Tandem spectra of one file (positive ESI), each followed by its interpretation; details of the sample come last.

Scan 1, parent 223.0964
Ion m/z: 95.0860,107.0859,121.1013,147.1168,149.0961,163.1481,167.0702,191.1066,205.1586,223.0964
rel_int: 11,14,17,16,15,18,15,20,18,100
assignment: C7H11+ loss of C5H4O4,C8H11+ loss of C4H4O4,-,-,C10H13O+ loss of C2H2O3,-,C9H11O3+ loss of C3H4O,-,-,precursor
Ion C12H15O4+, likely [M+H]+ of C12H14O4; structure open. It comes off at 528 s.

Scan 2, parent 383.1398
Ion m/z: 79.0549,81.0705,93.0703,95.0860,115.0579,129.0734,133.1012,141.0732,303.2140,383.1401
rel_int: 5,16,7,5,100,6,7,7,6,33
Low-mass fragments fit 95.0860 C7H11+, 93.0703 C7H9+, 81.0705 C6H9+, 79.0549 C6H7+. It comes off at 530 s.

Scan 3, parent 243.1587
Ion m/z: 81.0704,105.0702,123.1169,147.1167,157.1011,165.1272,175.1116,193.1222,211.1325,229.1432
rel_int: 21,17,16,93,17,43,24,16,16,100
assignment: C6H9+ loss of C7H14O4,C8H9+ loss of C5H14O4,C9H15+ loss of C4H8O4,C11H15+ loss of C2H8O4,C12H13+ loss of CH10O4,C11H17O+ loss of C2H6O3,C12H15O+ loss of CH8O3,C12H17O2+ loss of CH6O2,C12H19O3+ loss of CH4O,C12H21O4+ loss of CH2
A weak lead: FA 12:2;O2 methyl ester, C13H22O4, [M+H]+. It comes off at 533 s.

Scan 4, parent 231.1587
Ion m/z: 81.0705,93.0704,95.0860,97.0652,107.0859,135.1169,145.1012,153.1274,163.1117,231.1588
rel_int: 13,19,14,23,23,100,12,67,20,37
assignment: C6H9+ loss of C6H14O4,C7H9+ loss of C5H14O4,C7H11+ loss of C5H12O4,C6H9O+ loss of C6H14O3,C8H11+ loss of C4H12O4,C10H15+ loss of C2H8O4,C11H13+ loss of CH10O4,C10H17O+ loss of C2H6O3,C11H15O+ loss of CH8O3,precursor
[M+H]+ of C12H22O4; a weak lead is 11-methoxy-11-oxoundecanoic acid, COC(=O)CCCCCCCCCC(=O)O or something close to it. It comes off at 533 s.
Possible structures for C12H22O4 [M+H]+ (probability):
11-methoxy-11-oxoundecanoic acid, COC(=O)CCCCCCCCCC(=O)O 0.14
Dodecanedioic acid, O=C(O)CCCCCCCCCCC(=O)O 0.13
something else 0.73

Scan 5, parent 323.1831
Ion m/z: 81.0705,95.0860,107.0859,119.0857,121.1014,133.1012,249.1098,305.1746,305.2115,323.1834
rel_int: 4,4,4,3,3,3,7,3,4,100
assignment: C6H9+,C7H11+,C8H11+,C9H11+,-,-,C12H18NaO4+ loss of C4H10O,-,-,precursor
Ion C16H28NaO5+, likely [M+Na]+ of C16H28O5; structure open. This ion alone may not settle the call. It comes off at 538 s.

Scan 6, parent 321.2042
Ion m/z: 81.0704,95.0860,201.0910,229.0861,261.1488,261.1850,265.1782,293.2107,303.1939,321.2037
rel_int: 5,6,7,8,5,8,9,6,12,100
assignment: C6H9+,C7H11+,-,-,-,C17H25O2+ loss of H5NaO2,C14H26NaO3+ loss of C3H4O,-,C17H28NaO3+ loss of H2O,precursor
Best ion formula, uncertain: C17H30NaO4+. This ion alone may not settle the call. It comes off at 541 s.

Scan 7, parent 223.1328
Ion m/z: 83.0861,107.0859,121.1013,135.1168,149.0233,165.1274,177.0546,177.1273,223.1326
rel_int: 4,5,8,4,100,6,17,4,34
Ion C13H19O3+, likely [M+H]+ of C13H18O3; structure open. Some main peaks are unassigned, so the spectrum may be mixed. It comes off at 542 s.

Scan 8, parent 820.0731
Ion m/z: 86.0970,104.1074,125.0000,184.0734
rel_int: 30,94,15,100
Low-mass fragments fit 104.1074 C5H14NO+, 86.0970 C5H12N+. Often a marker: 104.1074 (choline); isomers are possible. It comes off at 542 s.

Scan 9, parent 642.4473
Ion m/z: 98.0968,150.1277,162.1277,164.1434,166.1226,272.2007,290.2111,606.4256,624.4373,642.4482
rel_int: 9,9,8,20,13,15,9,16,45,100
assignment: C6H12N+,C10H16N+,C11H16N+,C11H18N+,C10H16NO+,C18H26NO+,-,-,C37H58N3O5+ loss of H2O,precursor
Best ion formula, uncertain: C37H60N3O6+. It comes off at 544 s.

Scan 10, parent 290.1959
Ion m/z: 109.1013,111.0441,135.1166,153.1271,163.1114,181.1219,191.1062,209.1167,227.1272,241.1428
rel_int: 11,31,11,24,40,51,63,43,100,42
assignment: C8H13+ loss of C6H15NO5,C6H7O2+ loss of C8H21NO3,C10H15+ loss of C4H13NO5,C10H17O+ loss of C4H11NO4,C11H15O+ loss of C3H13NO4,C11H17O2+ loss of C3H11NO3,C12H15O2+ loss of C2H13NO3,C12H17O3+ loss of C2H11NO2,-,-
Ion C14H28NO5+, likely [M+NH4]+ of C14H24O5; structure open. It comes off at 545 s.

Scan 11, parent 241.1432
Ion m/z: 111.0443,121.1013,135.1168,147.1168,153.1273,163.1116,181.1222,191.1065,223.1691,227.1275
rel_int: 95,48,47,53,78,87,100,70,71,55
assignment: C6H7O2+ loss of C7H14O2,-,C10H15+ loss of C3H6O4,C11H15+ loss of C2H6O4,C10H17O+ loss of C3H4O3,C11H15O+ loss of C2H6O3,C11H17O2+ loss of C2H4O2,C12H15O2+ loss of CH6O2,-,C12H19O4+ loss of CH2
Ion C13H21O4+, likely [M+H]+ of C13H20O4; structure open. It comes off at 546 s.
Possible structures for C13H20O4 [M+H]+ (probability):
methyl 7-(3-hydroxy-5-oxocyclopenten-1-yl)heptanoate, COC(=O)CCCCCCC1=CC(O)CC1=O 0.09
methyl 7-(2,5-dioxocyclopentyl)heptanoate, COC(=O)CCCCCCC1C(=O)CCC1=O 0.09
methyl 7-(2-methyl-5-oxo-2H-furan-4-yl)heptanoate, COC(=O)CCCCCCC1=CC(C)OC1=O 0.04
methyl 7-(4-hydroxy-5-oxocyclopenten-1-yl)heptanoate, COC(=O)CCCCCCC1=CCC(O)C1=O 0.04
something else 0.74

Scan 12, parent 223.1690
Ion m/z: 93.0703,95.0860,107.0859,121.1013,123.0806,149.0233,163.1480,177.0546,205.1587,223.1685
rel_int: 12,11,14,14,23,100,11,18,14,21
Ion formula C14H23O2+; adduct and structure open. It comes off at 551 s.

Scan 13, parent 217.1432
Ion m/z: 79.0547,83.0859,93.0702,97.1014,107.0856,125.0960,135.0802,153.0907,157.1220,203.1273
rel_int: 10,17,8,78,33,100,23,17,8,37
assignment: C6H7+ loss of C5H14O4,C6H11+ loss of C5H10O4,C7H9+ loss of C4H12O4,C7H13+ loss of C4H8O4,C8H11+ loss of C3H10O4,C8H13O+ loss of C3H8O3,C9H11O+ loss of C2H10O3,C9H13O2+ loss of C2H8O2,C9H17O2+ from *CCCCCCCC(=O)OC,C10H19O4+ loss of CH2
Likely Dimethyl azelate, COC(=O)CCCCCCCC(=O)OC (C11H20O4, [M+H]+). Likely class: Fatty Acyls. It comes off at 551 s.
Possible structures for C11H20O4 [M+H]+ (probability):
Dimethyl azelate, COC(=O)CCCCCCCC(=O)OC 0.71
10-Methoxy-10-oxodecanoic acid, COC(=O)CCCCCCCCC(=O)O 0.04
something else 0.25

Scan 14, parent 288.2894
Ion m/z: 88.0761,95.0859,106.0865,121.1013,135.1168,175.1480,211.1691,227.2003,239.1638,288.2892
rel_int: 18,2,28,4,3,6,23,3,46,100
Ion formula C17H38NO2+; adduct and structure open. It comes off at 555 s.

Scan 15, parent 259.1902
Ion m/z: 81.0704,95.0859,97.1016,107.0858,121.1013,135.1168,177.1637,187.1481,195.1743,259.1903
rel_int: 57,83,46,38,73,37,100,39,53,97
assignment: C6H9+ loss of C8H18O4,C7H11+ loss of C7H16O4,C7H13+ loss of C7H14O4,C8H11+ loss of C6H16O4,-,C10H15+ loss of C4H12O4,C13H21+ loss of CH6O4,C14H19+ loss of H8O4,C13H23O+ loss of CH2O2 + H2O,precursor
Likely Tetradecanedioic acid, O=C(O)CCCCCCCCCCCCC(=O)O or a close isomer (C14H26O4, [M+H]+). Likely class: Fatty Acyls. It comes off at 556 s.
Possible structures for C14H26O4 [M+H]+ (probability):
Tetradecanedioic acid, O=C(O)CCCCCCCCCCCCC(=O)O 0.70
something else 0.30

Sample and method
Source given for the study: environmental samples
MS platform: Q Exactive
Preparation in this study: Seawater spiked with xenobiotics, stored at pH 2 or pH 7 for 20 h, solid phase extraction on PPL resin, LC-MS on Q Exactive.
Setting: coastal seawater pier
Dose: 10 ng
Time: 20 h
Treatment: xenobiotic mix spike
Storage ph: 2
Material: seawater extracted on PPL resin
Title: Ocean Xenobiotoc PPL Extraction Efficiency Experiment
